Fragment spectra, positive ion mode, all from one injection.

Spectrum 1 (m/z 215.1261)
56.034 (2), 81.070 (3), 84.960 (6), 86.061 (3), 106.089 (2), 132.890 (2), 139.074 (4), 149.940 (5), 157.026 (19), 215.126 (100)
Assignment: Tentative composition C11H19O4+. May be an in-source fragment. Retention 3.4 min.

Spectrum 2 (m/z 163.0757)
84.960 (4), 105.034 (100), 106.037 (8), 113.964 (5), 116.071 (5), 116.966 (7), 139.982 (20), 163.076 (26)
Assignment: The ion is C10H11O2+. A better scan would help confirm this. Confidence 0.92. Retention 3.4 min.
Chance of each structure: 3-hydroxypropyl benzoate, O=C(OCCCO)c1ccccc1 as [M+H-H2O]+, p=0.04; Benzoylacetone, CC(=O)CC(=O)c1ccccc1 as [M+H]+, p=0.04; Allyl benzoate, C=CCOC(=O)c1ccccc1 as [M+H]+, p=0.03; other, p=0.89
Peak formulas, by exact mass: 163.076 C10H11O2+ precursor; 105.034 C7H5O+

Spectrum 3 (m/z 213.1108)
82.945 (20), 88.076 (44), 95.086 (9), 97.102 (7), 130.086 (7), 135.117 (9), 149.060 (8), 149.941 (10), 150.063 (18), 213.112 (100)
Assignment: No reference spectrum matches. No confident formula. Small ions: 97.102 C7H13+, 88.076 C4H10NO+. Retention 3.5 min.

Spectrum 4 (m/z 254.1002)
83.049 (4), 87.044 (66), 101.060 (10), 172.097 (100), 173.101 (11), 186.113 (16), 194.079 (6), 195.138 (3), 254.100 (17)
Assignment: Tentatively 2-[acetyl(2-acetyloxyethyl)amino]ethyl acetate, CC(=O)OCCN(CCOC(C)=O)C(C)=O (C10H17NO5, [M+Na]+). Class: Carboxylic acids and derivatives. Confidence 0.64. Retention 3.5 min.
Chance of each structure for C10H17NO5 [M+Na]+: 2-[acetyl(2-acetyloxyethyl)amino]ethyl acetate, CC(=O)OCCN(CCOC(C)=O)C(C)=O, p=0.64; other, p=0.36
Peak formulas, by exact mass: 254.100 C10H17NNaO5+ precursor; 194.079 C8H13NNaO3+; 186.113 C9H16NO3+; 172.097 C8H14NO3+; 101.060 C5H9O2+; 87.044 C4H7O2+; 83.049 C5H7O+

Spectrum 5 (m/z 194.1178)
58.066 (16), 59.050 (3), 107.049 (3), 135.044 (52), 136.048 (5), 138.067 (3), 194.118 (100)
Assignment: [M]+ of C11H16NO2; a weak lead is (4-carboxyphenyl)methyl-trimethylazanium, C[N+](C)(C)Cc1ccc(C(=O)O)cc1 or something close to it. Confidence 0.52. Retention 3.5 min.
Chance of each structure for C11H16NO2 [M]+: (4-carboxyphenyl)methyl-trimethylazanium, C[N+](C)(C)Cc1ccc(C(=O)O)cc1, p=0.39; (3-carboxyphenyl)methyl-trimethylazanium, C[N+](C)(C)Cc1cccc(C(=O)O)c1, p=0.06; other, p=0.55
Peak formulas, by exact mass: 194.118 C11H16NO2+ precursor; 135.044 C8H7O2+; 107.049 C7H7O+; 59.050 C3H7O+; 58.066 C3H8N+

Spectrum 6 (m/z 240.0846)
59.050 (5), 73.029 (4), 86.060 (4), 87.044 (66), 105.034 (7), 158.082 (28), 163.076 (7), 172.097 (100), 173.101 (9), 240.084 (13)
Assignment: C9H15NNaO5+; most likely C9H15NO5 as [M+Na]+. No structure assigned. Another ion of the same compound would help confirm this. Confidence 0.74. Retention 3.5 min.
Peak formulas, by exact mass: 240.084 C9H15NNaO5+ precursor; 172.097 C8H14NO3+; 158.082 C7H12NO3+; 105.034 C7H5O+; 87.044 C4H7O2+; 86.060 C4H8NO+; 73.029 C3H5O2+; 59.050 C3H7O+

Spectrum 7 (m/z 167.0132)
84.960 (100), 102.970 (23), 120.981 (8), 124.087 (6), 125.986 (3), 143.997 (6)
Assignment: Likely inorganic or metal-containing ion. Confidence 0.80. Retention 3.5 min.

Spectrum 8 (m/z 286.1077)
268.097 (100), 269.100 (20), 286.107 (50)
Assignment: [M+H]+ of C16H15NO4, probably Coumarin 343, O=C(O)c1cc2cc3c4c(c2oc1=O)CCCN4CCC3. Class: Coumarins and derivatives. Confidence 0.82. Retention 3.5 min.
Chance of each structure for C16H15NO4 [M+H]+: Coumarin 343, O=C(O)c1cc2cc3c4c(c2oc1=O)CCCN4CCC3, p=0.82; other, p=0.18
Peak formulas, by exact mass: 286.107 C16H16NO4+ precursor; 268.097 C16H14NO3+

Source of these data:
Source: Homo sapiens
Mass spectrometer: Q Exactive
Extract: ethanol-water (9:1)
Method: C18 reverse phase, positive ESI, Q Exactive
Run type: standard
